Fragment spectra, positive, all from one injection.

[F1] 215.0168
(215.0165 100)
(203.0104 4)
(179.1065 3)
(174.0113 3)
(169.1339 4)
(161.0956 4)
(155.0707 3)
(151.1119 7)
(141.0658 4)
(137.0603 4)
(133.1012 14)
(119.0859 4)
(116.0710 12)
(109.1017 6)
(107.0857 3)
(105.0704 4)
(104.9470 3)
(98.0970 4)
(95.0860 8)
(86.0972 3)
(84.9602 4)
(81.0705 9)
Likely inorganic or metal-containing ion. This scan alone may not settle the call. Estimated probability 0.78. It comes off at 0.5 min.

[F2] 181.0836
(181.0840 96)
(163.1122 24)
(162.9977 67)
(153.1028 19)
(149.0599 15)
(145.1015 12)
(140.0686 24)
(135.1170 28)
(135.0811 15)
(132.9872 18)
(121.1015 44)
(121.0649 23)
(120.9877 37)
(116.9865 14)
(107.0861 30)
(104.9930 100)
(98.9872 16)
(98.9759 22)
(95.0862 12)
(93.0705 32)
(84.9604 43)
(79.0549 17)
Best ion formula, uncertain: C8H14NaO3+. This ion alone may not settle the call. Some main peaks are unassigned, so the spectrum may be mixed. It comes off at 0.3 min.

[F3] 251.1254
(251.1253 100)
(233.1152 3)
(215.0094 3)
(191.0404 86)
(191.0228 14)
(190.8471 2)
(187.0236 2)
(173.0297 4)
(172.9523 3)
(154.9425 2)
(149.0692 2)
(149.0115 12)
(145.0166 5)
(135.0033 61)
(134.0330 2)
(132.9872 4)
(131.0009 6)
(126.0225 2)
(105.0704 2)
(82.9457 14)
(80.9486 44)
Ion formula C12H20NaO4+; adduct and structure open. This ion alone may not settle the call. Some main peaks are unassigned, so the spectrum may be mixed. It comes off at 0.3 min.

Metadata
Species: Mus musculus
Instrument: Q Exactive
Study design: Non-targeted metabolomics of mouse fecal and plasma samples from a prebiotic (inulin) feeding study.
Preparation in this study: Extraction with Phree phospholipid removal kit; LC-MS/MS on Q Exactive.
Run details: extract: Phree phospholipid removal kit; material: plasma; treatment: inulin prebiotic
Data set: Plasma and Fecal Samples
Accession: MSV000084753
